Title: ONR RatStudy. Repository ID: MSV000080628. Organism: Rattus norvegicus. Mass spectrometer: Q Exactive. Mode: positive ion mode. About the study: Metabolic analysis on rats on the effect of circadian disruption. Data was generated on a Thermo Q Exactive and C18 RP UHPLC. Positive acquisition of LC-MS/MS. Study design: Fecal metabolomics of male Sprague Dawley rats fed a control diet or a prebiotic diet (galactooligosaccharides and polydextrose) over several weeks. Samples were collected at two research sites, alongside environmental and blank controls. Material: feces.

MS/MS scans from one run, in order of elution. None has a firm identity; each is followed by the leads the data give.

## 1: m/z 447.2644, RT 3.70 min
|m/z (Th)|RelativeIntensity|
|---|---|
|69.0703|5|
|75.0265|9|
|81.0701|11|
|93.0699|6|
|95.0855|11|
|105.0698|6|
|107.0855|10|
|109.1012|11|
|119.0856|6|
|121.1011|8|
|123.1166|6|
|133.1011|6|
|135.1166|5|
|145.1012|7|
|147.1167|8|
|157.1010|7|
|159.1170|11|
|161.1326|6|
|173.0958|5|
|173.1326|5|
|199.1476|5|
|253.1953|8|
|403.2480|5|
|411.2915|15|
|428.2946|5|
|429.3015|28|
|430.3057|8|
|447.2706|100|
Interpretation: Fragments with one fitting formula: 109.1012 C8H13+, 95.0855 C7H11+, 81.0701 C6H9+. No confident formula. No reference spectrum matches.

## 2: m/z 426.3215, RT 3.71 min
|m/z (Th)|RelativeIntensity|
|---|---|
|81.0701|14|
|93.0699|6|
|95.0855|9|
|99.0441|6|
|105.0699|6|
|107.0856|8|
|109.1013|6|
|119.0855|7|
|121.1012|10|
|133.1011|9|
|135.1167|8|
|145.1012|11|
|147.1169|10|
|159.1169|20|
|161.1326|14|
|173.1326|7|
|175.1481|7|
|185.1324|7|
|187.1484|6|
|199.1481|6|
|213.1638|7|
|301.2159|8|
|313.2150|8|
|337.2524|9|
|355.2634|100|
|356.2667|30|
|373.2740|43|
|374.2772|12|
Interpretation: Fragments: 373.2740 C24H37O3+, 355.2634 C24H35O2+, 161.1326 C12H17+, 159.1169 C12H15+. Likely Muricholic acid, CC(CCC(=O)O)C1CCC2C3C(O)C(O)C4CC(O)CCC4(C)C3CCC12C (C24H40O5, [M+NH4]+). Class: Steroids and steroid derivatives.
Ranked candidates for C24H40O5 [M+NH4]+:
0.72 Muricholic acid, CC(CCC(=O)O)C1CCC2C3C(O)C(O)C4CC(O)CCC4(C)C3CCC12C
0.05 CC(CCC(=O)O)C1CCC2C3C(O)CC4CC(O)CCC4(C)C3C(O)CC12C
0.23 other

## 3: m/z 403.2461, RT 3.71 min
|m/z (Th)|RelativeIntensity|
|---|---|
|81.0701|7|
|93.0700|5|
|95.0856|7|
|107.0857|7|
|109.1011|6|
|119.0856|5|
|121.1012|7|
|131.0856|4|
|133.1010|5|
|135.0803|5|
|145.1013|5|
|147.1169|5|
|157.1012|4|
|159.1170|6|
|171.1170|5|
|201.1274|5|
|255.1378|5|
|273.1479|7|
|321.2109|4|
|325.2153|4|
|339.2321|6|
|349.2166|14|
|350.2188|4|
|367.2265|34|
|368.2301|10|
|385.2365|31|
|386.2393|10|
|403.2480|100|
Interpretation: Mass differences fit H2O to 385.2365, 2 H2O to 367.2265, CH2O2 + H2O to 339.2321. The ion is C24H35O5+. This scan alone may not settle the call.

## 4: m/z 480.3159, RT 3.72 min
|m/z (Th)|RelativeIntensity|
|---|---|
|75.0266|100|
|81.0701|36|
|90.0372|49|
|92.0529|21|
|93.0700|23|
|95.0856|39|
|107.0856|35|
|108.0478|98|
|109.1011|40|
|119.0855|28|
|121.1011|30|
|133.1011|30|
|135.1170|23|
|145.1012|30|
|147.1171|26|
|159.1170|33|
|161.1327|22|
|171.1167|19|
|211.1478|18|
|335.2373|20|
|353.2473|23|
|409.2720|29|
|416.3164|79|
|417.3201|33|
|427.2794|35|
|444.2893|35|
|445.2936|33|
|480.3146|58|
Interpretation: Main product ions: 416.3164 C26H42NO3+, 108.0478 C3H10NOS+, 90.0372 C3H8NS+, 75.0266 C3H7S+. Ion C27H46NO4S+, likely [M+H]+ of C27H45NO4S; structure open.
Ranked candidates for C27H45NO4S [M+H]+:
0.11 CSCCNC(=O)CCC(C)C1CCC2C3C(O)CC4CC(O)CCC4(C)C3CC(=O)C12C (in silico)
0.07 CSCCNC(=O)CCC(C)C1CCC2C3C(=O)C(O)C4CC(O)CCC4(C)C3CCC12C (in silico)
0.82 other

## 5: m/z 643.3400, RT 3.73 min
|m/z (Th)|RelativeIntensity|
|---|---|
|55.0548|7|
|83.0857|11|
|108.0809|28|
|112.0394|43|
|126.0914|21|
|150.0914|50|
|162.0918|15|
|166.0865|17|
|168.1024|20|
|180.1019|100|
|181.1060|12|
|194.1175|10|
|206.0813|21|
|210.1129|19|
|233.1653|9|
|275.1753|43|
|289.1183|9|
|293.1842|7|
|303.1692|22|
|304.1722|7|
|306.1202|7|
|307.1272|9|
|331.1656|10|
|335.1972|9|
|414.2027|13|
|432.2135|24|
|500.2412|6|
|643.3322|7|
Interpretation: Fragments with one fitting formula: 112.0394 C5H6NO2+, 108.0809 C7H10N+, 83.0857 C6H11+. No confident formula. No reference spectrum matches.

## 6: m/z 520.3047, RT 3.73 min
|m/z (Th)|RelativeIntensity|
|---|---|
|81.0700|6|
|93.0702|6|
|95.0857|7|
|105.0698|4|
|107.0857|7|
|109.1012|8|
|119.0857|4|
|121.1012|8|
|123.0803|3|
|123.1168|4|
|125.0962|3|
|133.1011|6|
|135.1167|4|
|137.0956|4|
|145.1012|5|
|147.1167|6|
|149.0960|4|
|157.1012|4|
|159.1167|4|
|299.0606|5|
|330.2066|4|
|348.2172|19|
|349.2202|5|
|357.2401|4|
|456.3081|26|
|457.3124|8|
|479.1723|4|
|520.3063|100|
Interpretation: Fragments with one fitting formula: 109.1012 C8H13+, 107.0857 C8H11+, 95.0857 C7H11+. Formula candidates: C32H42NO5+, score 0.25. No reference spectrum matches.

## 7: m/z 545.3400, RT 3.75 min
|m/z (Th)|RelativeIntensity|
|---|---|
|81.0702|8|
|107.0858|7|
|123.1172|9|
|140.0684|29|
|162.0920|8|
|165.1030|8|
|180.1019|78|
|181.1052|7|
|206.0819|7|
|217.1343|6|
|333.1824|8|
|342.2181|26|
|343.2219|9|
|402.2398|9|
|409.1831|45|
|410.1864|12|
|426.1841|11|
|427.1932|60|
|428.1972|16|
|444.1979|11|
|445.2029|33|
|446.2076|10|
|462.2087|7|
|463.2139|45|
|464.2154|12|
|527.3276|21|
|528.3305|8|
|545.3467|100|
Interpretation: Mass differences fit H2O to 527.3276. Fragments with one fitting formula: 123.1172 C9H15+, 107.0858 C8H11+, 81.0702 C6H9+. No confident formula. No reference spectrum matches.

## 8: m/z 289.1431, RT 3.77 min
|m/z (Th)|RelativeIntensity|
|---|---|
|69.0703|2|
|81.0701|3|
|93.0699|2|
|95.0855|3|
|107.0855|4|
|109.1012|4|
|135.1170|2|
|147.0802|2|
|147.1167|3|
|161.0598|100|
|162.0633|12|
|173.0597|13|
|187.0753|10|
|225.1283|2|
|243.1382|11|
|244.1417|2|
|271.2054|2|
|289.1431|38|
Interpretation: Mass differences fit CH2O2 to 243.1382. Main product ions: 173.0597 C11H9O2+, 161.0598 C10H9O2+. [M+H]+ of C17H20O4; best candidate, uncertain: CC1(C(=O)O)CCCC2(C)c3ccc(O)cc3C(=O)CC12.
Ranked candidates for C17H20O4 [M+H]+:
0.64 CC1(C(=O)O)CCCC2(C)c3ccc(O)cc3C(=O)CC12
0.03 CC1(C(=O)O)CCCC2(C)c3cc(O)ccc3C(=O)CC12 (in silico)
0.33 other

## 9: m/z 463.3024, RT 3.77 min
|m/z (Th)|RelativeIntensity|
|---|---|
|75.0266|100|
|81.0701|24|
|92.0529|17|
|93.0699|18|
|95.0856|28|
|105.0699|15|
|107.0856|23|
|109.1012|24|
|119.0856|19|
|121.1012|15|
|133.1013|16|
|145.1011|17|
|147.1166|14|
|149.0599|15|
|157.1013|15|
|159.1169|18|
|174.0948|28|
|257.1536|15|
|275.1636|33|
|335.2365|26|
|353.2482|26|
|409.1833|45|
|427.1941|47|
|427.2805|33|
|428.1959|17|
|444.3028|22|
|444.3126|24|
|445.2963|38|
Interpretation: Mass differences fit 2 H2O to 427.2805. Ion formula probably C27H43O6+. This scan alone may not settle the call.

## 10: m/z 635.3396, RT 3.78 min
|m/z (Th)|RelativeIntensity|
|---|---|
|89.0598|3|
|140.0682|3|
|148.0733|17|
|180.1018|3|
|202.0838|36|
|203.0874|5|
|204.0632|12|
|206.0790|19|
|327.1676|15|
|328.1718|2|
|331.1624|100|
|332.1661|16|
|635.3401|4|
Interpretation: Ion C33H48N4NaO7+, likely [M+Na]+ of C33H48N4O7; structure open. This scan alone may not settle the call.

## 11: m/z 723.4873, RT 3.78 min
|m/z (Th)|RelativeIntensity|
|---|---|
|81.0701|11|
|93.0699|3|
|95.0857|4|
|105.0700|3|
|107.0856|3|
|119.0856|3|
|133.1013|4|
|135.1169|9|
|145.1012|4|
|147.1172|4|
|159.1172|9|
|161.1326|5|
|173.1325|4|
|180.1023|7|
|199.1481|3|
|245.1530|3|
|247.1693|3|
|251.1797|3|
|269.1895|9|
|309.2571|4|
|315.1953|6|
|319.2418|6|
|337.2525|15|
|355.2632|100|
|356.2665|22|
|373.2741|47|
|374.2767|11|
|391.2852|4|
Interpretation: Fragments with one fitting formula: 159.1172 C12H15+, 135.1169 C10H15+, 81.0701 C6H9+. No confident formula. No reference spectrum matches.

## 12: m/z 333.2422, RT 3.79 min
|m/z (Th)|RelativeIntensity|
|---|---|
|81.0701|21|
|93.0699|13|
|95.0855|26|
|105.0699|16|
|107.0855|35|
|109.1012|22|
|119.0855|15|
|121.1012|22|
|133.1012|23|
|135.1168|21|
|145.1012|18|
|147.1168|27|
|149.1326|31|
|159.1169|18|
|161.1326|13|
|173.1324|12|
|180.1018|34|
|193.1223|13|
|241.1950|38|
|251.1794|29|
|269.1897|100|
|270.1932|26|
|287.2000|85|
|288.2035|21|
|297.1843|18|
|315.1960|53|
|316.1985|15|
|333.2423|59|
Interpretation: Mass differences fit C2H6O to 287.2000. Fragment formulas: 287.2000 C19H27O2+, 269.1897 C19H25O+, 241.1950 C18H25+. Ion C21H33O3+, likely [M+H]+ of C21H32O3; structure open.
Ranked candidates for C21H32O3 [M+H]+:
0.14 Alfaxalone, CC(=O)C1CCC2C3CCC4CC(O)CCC4(C)C3C(=O)CC12C
0.10 5beta-dihydrodeoxycorticosterone, CC12CCC(=O)CC1CCC1C2CCC2(C)C(C(=O)CO)CCC12
0.07 CC(O)C1CCC2C3C(=O)C=C4CC(O)CCC4(C)C3CCC12C
0.05 oxymetholone, CC12CC(=CO)C(=O)CC1CCC1C2CCC2(C)C1CCC2(C)O
0.64 other

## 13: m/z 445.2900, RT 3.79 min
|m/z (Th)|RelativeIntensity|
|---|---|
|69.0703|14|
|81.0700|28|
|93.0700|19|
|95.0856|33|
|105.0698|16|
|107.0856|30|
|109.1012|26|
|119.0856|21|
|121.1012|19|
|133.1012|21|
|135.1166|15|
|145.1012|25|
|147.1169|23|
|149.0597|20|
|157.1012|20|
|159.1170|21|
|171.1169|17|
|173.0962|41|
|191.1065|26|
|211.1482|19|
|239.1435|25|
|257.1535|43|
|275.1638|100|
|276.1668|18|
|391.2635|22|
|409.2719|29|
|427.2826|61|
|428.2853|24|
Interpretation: Formula candidates: C22H41N2O7+, score 0.71. If right, neutral C22H40N2O7, [M+H]+. Under C22H41N2O7+: assigned ions: 427.2826 C22H39N2O6+, 173.0962 C12H13O+. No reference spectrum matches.

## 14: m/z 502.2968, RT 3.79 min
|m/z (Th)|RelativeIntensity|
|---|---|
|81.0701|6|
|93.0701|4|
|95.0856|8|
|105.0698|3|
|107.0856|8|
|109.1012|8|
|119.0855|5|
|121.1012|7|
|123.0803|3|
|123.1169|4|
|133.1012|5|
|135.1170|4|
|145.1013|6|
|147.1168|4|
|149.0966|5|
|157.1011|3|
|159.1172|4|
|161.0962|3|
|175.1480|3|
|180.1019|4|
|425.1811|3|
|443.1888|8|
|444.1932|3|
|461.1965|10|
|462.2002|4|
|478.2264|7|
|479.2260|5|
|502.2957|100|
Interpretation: Ion C27H45NNaO4S+, likely [M+Na]+ of C27H45NO4S; structure open. Class: Steroids and steroid derivatives. This ion alone may not settle the call.

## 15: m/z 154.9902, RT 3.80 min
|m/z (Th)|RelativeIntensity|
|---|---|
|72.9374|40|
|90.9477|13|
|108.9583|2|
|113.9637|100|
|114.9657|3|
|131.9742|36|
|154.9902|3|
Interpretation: Likely inorganic or metal-containing ion.

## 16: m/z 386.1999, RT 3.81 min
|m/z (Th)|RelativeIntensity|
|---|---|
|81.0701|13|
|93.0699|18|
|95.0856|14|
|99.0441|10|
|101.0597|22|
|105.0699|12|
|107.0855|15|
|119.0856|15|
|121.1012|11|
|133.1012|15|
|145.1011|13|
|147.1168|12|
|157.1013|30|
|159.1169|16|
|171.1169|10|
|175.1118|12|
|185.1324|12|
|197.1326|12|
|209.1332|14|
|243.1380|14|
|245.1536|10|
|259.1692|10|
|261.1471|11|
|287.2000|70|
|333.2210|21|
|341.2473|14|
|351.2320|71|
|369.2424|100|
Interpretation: Fragments with one fitting formula: 159.1169 C12H15+, 157.1013 C12H13+, 93.0699 C7H9+. No confident formula. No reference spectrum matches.

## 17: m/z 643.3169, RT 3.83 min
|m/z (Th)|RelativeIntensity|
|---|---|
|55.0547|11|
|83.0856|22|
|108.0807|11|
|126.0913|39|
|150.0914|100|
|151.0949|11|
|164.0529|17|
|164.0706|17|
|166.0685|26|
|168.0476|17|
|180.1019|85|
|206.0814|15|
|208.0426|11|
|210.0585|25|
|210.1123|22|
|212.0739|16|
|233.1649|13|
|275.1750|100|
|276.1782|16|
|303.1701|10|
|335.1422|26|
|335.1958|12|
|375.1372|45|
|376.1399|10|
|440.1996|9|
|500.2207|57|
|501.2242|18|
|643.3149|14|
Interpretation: Assigned ions: 275.1750 C16H23N2O2+, 180.1019 C10H14NO2+, 150.0914 C9H12NO+. Ion C33H47N4O7S+, likely [M+H]+ of C33H46N4O7S; structure open.

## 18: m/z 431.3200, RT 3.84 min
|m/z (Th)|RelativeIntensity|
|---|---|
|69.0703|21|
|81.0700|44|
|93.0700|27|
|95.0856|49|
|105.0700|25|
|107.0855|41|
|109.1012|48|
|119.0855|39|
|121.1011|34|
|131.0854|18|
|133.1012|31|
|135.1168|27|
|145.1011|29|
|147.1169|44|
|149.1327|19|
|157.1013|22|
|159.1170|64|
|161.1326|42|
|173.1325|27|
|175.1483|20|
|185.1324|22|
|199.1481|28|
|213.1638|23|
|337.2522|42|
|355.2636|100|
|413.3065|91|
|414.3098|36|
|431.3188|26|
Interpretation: Fragments with one fitting formula: 159.1170 C12H15+, 109.1012 C8H13+, 95.0856 C7H11+. No confident formula. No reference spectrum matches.

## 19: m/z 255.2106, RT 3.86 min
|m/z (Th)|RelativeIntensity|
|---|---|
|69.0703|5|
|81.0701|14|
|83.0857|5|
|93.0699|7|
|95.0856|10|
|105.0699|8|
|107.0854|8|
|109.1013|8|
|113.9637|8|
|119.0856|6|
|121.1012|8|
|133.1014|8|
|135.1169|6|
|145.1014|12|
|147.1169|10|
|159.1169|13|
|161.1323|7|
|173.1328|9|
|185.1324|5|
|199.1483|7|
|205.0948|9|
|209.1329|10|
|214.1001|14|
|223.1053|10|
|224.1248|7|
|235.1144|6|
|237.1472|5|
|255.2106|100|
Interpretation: Mass differences fit C4H8 to 199.1483. Peaks explained: 173.1328 C13H17+, 159.1169 C12H15+, 147.1169 C11H15+, 145.1014 C11H13+, 95.0856 C7H11+, 81.0701 C6H9+. Ion formula probably C19H27+.
